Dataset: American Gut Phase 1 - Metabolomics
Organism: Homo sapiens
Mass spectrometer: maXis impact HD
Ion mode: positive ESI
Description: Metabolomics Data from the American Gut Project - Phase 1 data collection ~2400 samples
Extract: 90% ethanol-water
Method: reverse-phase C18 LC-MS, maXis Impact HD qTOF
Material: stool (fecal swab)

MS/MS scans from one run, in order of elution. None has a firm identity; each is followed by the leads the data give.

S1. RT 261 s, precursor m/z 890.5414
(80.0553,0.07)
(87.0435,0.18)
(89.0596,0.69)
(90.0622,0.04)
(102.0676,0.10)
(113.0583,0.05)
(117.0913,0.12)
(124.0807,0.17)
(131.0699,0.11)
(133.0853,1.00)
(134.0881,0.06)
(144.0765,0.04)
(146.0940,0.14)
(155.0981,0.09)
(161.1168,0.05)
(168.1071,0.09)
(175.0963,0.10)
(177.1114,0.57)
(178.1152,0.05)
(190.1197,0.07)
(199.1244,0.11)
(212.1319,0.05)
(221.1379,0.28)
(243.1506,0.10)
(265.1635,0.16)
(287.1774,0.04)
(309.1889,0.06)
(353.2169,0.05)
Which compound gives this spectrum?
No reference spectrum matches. No confident formula. Low-mass fragments fit 117.0913 C6H13O2+, 89.0596 C4H9O2+, 87.0435 C4H7O2+.

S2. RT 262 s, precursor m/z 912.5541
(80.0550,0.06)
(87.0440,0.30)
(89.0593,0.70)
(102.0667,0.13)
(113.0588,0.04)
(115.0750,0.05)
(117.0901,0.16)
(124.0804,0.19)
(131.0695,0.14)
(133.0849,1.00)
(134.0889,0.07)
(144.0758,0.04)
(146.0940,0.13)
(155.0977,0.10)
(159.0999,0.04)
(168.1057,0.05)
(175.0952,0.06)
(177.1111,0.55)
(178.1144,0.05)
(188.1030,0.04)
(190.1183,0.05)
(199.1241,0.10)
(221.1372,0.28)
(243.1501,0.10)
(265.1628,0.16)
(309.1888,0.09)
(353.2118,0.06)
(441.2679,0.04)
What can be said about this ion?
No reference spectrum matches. No confident formula. Low-mass fragments fit 89.0593 C4H9O2+, 87.0440 C4H7O2+.

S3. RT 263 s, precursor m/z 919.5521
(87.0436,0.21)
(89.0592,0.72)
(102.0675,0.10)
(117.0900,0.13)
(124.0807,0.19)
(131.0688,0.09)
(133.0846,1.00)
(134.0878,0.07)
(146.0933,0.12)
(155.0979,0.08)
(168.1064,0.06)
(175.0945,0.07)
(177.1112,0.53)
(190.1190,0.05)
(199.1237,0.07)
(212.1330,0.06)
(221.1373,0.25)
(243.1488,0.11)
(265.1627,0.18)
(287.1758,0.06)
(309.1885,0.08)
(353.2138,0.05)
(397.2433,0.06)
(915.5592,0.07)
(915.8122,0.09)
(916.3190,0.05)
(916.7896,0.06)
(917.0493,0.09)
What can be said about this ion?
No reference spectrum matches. No confident formula. Low-mass fragments fit 89.0592 C4H9O2+, 87.0436 C4H7O2+.

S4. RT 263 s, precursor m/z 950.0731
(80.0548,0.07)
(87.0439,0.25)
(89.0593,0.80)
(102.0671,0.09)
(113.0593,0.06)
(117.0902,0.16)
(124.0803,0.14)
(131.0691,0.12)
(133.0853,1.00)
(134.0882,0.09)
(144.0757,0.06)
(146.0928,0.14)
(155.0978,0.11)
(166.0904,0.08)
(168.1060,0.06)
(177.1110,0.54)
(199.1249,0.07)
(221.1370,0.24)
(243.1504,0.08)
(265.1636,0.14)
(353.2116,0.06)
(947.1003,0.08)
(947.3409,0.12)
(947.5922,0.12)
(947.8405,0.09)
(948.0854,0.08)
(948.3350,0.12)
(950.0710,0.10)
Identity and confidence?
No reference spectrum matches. No confident formula. Low-mass fragments fit 144.0757 C5H10N3O2+, 89.0593 C4H9O2+, 87.0439 C4H7O2+.

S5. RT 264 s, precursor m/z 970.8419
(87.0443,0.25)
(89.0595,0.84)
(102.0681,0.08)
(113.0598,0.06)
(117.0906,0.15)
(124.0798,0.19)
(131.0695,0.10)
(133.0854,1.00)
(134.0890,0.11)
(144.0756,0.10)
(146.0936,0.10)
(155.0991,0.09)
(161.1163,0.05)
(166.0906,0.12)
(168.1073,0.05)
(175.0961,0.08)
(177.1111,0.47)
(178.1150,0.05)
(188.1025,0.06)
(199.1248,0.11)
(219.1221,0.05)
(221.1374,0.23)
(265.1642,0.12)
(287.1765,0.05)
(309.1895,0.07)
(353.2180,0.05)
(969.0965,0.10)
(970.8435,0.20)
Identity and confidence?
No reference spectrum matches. No confident formula. Low-mass fragments fit 144.0756 C5H10N3O2+, 113.0598 C6H9O2+, 89.0595 C4H9O2+, 87.0443 C4H7O2+.

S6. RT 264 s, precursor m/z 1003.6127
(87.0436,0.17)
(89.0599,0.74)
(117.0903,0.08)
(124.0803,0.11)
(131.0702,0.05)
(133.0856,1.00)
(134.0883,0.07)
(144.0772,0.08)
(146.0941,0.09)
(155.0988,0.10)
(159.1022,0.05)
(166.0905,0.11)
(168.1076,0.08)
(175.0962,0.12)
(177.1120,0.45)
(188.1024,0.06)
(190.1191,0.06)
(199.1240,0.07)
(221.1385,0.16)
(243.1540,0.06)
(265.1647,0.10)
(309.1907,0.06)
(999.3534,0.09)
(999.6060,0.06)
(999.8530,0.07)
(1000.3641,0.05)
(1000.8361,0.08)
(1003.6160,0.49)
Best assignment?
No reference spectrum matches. No confident formula. Low-mass fragments fit 159.1022 C8H15O3+, 89.0599 C4H9O2+, 87.0436 C4H7O2+.

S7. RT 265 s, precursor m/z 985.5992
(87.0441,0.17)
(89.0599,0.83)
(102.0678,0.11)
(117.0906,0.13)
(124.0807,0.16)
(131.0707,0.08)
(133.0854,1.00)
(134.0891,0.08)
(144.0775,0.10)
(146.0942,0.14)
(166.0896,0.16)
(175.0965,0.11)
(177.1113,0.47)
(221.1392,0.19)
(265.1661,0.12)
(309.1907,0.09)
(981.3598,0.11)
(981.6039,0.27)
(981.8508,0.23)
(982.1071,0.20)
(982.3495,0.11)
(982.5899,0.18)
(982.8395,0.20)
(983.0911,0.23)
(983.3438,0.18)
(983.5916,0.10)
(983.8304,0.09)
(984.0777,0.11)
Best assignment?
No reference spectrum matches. No confident formula. Low-mass fragments fit 89.0599 C4H9O2+, 87.0441 C4H7O2+.

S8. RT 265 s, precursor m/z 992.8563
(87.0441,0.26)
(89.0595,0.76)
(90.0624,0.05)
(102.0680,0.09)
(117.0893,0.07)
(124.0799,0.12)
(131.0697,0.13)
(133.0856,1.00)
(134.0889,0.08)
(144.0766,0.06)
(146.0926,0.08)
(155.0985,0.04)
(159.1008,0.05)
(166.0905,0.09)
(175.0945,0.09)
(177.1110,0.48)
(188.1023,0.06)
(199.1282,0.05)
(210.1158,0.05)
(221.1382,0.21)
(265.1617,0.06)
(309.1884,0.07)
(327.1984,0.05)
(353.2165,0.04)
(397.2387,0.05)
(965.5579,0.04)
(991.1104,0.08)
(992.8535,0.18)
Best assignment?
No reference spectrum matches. No confident formula. Low-mass fragments fit 89.0595 C4H9O2+, 87.0441 C4H7O2+.

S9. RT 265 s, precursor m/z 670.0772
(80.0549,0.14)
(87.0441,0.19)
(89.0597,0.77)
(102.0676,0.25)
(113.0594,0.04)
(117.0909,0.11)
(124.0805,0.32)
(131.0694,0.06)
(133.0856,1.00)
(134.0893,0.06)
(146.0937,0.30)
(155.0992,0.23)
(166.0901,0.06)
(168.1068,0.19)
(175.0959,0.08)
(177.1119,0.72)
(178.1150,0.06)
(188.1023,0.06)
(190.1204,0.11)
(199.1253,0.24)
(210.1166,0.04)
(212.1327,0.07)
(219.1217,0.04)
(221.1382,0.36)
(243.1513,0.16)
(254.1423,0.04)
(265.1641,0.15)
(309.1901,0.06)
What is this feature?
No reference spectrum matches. No confident formula. Low-mass fragments fit 89.0597 C4H9O2+, 87.0441 C4H7O2+.

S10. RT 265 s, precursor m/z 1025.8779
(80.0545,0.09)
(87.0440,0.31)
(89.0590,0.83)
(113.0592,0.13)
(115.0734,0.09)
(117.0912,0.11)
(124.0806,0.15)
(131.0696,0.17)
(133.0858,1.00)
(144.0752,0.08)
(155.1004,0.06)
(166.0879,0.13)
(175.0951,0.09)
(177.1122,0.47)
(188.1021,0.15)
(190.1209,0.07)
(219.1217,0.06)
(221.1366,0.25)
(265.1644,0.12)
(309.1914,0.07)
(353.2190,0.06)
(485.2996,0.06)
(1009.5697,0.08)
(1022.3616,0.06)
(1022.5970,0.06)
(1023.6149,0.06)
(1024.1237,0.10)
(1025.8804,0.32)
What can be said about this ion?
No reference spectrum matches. No confident formula. Low-mass fragments fit 117.0912 C6H13O2+, 89.0590 C4H9O2+, 87.0440 C4H7O2+.

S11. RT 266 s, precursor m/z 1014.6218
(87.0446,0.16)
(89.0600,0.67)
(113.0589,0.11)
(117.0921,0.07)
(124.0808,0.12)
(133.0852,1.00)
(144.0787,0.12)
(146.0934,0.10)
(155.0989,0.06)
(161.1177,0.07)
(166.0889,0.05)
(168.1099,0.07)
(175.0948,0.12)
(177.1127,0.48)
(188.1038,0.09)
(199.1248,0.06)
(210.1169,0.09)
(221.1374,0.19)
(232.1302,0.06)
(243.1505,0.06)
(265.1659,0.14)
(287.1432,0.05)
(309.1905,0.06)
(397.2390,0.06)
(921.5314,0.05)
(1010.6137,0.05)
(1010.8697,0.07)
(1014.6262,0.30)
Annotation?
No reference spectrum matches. No confident formula. Low-mass fragments fit 161.1177 C8H17O3+, 89.0600 C4H9O2+, 87.0446 C4H7O2+.

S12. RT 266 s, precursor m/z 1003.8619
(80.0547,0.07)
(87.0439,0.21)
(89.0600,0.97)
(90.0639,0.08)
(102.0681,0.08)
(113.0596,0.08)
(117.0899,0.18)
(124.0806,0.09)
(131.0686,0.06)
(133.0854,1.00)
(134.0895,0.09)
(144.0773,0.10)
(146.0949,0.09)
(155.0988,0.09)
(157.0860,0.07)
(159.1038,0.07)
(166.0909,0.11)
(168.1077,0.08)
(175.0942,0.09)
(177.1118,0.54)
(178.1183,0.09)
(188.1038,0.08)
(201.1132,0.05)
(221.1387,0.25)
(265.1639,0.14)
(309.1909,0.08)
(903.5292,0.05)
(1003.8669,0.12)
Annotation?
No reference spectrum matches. No confident formula. Low-mass fragments fit 157.0860 C8H13O3+, 89.0600 C4H9O2+, 87.0439 C4H7O2+.

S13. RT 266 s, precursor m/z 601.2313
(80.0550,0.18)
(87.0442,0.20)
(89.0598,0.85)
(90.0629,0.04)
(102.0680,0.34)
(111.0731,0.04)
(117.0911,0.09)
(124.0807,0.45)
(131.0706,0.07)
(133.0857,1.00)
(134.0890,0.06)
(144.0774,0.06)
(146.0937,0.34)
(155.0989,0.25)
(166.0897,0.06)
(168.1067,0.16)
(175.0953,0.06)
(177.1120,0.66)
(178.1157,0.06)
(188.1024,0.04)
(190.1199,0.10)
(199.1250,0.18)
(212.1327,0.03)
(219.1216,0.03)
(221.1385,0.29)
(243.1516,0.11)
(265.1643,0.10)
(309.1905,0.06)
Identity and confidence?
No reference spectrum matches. No confident formula. Low-mass fragments fit 117.0911 C6H13O2+, 89.0598 C4H9O2+, 87.0442 C4H7O2+.

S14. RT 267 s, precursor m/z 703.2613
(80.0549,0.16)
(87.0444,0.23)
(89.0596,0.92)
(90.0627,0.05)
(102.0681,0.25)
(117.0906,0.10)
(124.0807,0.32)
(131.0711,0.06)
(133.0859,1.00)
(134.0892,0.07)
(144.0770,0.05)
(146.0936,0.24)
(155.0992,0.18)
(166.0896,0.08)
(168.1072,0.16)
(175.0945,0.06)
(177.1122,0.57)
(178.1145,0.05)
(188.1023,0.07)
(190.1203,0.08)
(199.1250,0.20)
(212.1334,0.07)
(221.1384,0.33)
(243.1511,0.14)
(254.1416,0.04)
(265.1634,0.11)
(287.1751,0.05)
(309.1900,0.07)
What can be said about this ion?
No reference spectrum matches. No confident formula. Low-mass fragments fit 89.0596 C4H9O2+, 87.0444 C4H7O2+.

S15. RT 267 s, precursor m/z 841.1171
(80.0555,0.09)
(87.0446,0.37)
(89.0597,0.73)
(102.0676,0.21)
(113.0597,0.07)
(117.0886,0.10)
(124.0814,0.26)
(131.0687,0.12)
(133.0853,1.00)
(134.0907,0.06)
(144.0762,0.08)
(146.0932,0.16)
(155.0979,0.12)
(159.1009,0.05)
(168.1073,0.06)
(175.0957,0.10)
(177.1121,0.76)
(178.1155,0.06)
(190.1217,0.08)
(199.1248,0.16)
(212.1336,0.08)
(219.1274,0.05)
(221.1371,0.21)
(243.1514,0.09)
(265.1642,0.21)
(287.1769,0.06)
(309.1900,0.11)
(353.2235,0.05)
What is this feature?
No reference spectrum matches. No confident formula. Low-mass fragments fit 144.0762 C5H10N3O2+, 89.0597 C4H9O2+, 87.0446 C4H7O2+.

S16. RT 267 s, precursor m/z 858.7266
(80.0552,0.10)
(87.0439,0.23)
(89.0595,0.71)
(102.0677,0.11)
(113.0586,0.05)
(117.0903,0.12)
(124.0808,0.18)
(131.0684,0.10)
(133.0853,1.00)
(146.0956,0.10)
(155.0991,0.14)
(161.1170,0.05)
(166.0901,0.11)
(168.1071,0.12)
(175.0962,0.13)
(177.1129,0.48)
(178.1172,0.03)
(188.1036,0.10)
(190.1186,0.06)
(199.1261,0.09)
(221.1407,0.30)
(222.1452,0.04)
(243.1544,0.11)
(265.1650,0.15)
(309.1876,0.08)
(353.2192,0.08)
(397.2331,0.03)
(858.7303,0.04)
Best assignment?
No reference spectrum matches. No confident formula. Low-mass fragments fit 146.0956 C10H12N+, 89.0595 C4H9O2+, 87.0439 C4H7O2+.

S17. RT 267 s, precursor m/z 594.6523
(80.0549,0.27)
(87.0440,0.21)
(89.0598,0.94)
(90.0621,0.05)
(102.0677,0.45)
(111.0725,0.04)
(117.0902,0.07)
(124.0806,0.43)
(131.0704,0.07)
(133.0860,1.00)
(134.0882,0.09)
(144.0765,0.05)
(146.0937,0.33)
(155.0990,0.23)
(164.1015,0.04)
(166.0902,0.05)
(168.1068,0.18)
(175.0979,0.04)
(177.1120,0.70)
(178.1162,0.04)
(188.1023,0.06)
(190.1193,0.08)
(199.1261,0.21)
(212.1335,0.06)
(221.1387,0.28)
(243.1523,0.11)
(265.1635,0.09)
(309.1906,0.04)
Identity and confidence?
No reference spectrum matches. No confident formula. Low-mass fragments fit 89.0598 C4H9O2+, 87.0440 C4H7O2+.

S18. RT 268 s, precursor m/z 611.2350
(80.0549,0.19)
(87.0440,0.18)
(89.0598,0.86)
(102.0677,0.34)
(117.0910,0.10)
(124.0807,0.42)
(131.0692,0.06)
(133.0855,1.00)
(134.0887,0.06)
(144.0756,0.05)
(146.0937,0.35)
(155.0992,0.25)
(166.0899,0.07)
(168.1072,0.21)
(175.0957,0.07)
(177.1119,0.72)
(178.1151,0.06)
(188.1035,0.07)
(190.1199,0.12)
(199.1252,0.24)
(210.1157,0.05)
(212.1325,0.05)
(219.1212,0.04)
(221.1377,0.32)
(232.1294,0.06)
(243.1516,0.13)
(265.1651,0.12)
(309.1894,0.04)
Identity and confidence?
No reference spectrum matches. No confident formula. Low-mass fragments fit 144.0756 C5H10N3O2+, 117.0910 C6H13O2+, 89.0598 C4H9O2+, 87.0440 C4H7O2+.

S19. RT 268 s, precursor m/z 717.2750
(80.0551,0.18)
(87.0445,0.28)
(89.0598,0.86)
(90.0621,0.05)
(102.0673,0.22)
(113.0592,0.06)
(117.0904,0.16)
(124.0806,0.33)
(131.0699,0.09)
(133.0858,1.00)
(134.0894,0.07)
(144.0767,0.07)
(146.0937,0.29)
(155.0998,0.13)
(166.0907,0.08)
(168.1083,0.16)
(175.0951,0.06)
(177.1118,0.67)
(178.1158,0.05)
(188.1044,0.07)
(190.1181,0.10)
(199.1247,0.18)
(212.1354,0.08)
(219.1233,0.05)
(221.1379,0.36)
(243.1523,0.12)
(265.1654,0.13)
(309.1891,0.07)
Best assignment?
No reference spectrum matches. No confident formula. Low-mass fragments fit 89.0598 C4H9O2+, 87.0445 C4H7O2+.
